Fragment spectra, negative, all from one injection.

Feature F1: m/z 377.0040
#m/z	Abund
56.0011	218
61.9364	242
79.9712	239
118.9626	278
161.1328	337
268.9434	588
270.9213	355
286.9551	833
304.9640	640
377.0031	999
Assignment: Likely inorganic or metal-containing ion. Retention 3.1 min.

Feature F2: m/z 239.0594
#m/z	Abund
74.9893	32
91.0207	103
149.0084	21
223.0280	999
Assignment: Tentative formulas, best first: C11H12ClN2O2- (74% of fragment height). Retention 2.4 min.

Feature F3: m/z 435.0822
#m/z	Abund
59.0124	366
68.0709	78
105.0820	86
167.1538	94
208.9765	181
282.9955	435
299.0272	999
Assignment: Tentative formulas, best first: C14H19N4O10S- (75% of fragment height). Retention 2.2 min.

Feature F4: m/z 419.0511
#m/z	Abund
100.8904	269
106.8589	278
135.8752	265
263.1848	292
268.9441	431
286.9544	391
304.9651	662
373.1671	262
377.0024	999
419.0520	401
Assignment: Likely inorganic or metal-containing ion. Retention 3.0 min.

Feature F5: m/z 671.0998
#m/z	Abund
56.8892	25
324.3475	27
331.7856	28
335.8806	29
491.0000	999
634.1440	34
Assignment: Not annotated. Retention 2.6 min.

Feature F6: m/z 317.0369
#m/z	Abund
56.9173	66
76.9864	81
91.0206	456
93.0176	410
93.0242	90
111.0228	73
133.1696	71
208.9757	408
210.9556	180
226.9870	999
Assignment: Likely inorganic or metal-containing ion. Retention 2.8 min.

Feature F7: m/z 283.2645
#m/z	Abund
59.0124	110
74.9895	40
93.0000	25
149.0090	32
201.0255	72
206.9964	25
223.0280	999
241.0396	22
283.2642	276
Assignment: Ion formula probably C18H35O2-. Some main peaks are unassigned, so the spectrum may be mixed. Retention 3.3 min.

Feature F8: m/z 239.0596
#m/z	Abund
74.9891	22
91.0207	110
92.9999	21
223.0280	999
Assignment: Tentative formulas, best first: C8H15O6S- (54% of fragment height); C11H12ClN2O2- (69% of fragment height). Retention 3.4 min.

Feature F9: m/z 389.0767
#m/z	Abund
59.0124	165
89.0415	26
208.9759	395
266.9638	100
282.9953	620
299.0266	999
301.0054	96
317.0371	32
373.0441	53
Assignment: Tentative formulas, best first: C13H17N4O8S- (72% of fragment height). Retention 2.5 min.

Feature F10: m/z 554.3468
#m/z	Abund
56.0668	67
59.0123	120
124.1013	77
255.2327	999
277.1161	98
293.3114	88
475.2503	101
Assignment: Ion formula probably C26H53NO9P-. Retention 2.3 min.
Assigned peaks: m/z 255.2327 C16H31O2-

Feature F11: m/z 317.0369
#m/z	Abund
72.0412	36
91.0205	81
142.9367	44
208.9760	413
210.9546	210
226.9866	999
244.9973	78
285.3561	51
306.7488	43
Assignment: Likely inorganic or metal-containing ion. Retention 2.5 min.

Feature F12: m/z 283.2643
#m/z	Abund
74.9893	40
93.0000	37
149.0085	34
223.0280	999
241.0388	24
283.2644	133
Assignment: Ion formula probably C18H35O2-. Some main peaks are unassigned, so the spectrum may be mixed. Retention 2.7 min.

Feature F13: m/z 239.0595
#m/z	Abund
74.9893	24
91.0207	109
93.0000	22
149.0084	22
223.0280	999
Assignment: Tentative formulas, best first: C8H15O6S- (56% of fragment height). Retention 3.2 min.

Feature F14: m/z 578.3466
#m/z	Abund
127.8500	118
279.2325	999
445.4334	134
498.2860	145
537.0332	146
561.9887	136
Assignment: Ion formula probably C28H53NO9P-. Retention 2.3 min.
Assigned peaks: m/z 279.2325 C18H31O2- | m/z 498.2860 C22H45NO9P- (loss of C6H8)

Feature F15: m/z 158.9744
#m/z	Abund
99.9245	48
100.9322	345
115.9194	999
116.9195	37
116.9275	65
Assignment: Likely inorganic or metal-containing ion. Retention 2.6 min.

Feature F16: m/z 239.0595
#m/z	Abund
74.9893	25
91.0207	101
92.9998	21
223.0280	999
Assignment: Tentative formulas, best first: C11H12ClN2O2- (93% of fragment height). The first would be C11H13ClN2O2 as [M-H]-. Retention 3.1 min.

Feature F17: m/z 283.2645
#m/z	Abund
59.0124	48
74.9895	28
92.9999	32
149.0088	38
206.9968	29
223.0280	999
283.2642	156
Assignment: Ion formula probably C18H35O2-. Some main peaks are unassigned, so the spectrum may be mixed. Retention 3.2 min.

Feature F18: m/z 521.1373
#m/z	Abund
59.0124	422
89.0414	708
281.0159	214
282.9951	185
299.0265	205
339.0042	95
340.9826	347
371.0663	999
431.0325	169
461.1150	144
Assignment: Tentative formulas, best first: C28H21ClF3N4O- (84% of fragment height). Neutral losses: C2H4O2 to 461.1150. Retention 2.7 min.

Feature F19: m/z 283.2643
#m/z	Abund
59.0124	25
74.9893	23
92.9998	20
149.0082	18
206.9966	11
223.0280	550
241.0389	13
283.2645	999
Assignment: Ion formula probably C18H35O2-. Retention 3.0 min.

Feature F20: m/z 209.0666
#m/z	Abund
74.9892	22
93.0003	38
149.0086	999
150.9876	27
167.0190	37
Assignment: Tentative formulas, best first: C6H8F3N4O- (72% of fragment height). Retention 3.1 min.

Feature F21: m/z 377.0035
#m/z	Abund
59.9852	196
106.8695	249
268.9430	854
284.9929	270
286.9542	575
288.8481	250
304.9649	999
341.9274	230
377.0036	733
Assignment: Likely inorganic or metal-containing ion. A better scan would help confirm this. Retention 2.6 min.

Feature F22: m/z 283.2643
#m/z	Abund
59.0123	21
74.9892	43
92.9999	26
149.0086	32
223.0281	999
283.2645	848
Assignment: Ion formula probably C18H35O2-. Some main peaks are unassigned, so the spectrum may be mixed. Retention 2.9 min.

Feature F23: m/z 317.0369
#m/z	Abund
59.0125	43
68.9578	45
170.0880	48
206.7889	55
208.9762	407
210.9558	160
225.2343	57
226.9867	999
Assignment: Likely inorganic or metal-containing ion. Retention 2.2 min.

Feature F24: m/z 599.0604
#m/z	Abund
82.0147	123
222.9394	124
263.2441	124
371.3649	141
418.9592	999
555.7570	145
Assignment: Likely inorganic or metal-containing ion. Retention 2.2 min.

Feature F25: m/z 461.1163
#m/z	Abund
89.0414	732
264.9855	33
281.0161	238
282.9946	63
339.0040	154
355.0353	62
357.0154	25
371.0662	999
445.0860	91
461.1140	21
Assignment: Tentative formulas, best first: C25H19ClFN4O2- (95% of fragment height). Retention 2.6 min.

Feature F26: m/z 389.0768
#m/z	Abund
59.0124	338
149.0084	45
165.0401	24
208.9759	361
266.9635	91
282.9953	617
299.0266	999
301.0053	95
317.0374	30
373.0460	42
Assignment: Tentative formulas, best first: C13H17N4O8S- (83% of fragment height). Retention 2.7 min.

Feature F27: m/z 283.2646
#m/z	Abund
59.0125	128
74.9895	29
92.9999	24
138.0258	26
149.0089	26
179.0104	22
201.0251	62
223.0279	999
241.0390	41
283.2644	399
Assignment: Ion formula probably C18H35O2-. Some main peaks are unassigned, so the spectrum may be mixed. Retention 3.5 min.

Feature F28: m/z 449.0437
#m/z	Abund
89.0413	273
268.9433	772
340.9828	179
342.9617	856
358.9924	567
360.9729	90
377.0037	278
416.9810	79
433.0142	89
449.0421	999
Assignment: Likely inorganic or metal-containing ion. A better scan would help confirm this. Retention 3.0 min.

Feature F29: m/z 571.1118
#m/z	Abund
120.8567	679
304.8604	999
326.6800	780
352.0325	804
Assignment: Likely inorganic or metal-containing ion. Retention 2.4 min.

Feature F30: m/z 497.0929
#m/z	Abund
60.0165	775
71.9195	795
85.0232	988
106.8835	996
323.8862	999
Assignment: Likely inorganic or metal-containing ion. Retention 2.8 min.

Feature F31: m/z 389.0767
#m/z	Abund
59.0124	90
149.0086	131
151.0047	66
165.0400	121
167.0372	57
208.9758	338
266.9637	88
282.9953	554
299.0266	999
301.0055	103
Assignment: Tentative formulas, best first: C13H17N4O8S- (88% of fragment height). Retention 3.0 min.

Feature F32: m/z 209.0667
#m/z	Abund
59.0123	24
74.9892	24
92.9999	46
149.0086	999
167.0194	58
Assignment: Tentative formulas, best first: C6H8F3N4O- (73% of fragment height). The first would be C6H9F3N4O as [M-H]-. Retention 2.2 min.

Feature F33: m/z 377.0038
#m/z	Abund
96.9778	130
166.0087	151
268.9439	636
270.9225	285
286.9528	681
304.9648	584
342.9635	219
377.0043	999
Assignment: Likely inorganic or metal-containing ion. Retention 2.9 min.

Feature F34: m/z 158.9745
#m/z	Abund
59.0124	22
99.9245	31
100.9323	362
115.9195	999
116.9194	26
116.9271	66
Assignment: Likely inorganic or metal-containing ion. Retention 2.4 min.

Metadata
Species: Homo sapiens
Mass spectrometer: Thermo Scientific Q Exactive Orbitrap
Sample metadata: material: cerebrospinal fluid; method: lipidomics negative mode; time: run-in end (before transplantation); treatment: intracerebroventricular transplantation of allogeneic neural stem cells; clinical group: secondary progressive multiple sclerosis; time group: REND
Dataset: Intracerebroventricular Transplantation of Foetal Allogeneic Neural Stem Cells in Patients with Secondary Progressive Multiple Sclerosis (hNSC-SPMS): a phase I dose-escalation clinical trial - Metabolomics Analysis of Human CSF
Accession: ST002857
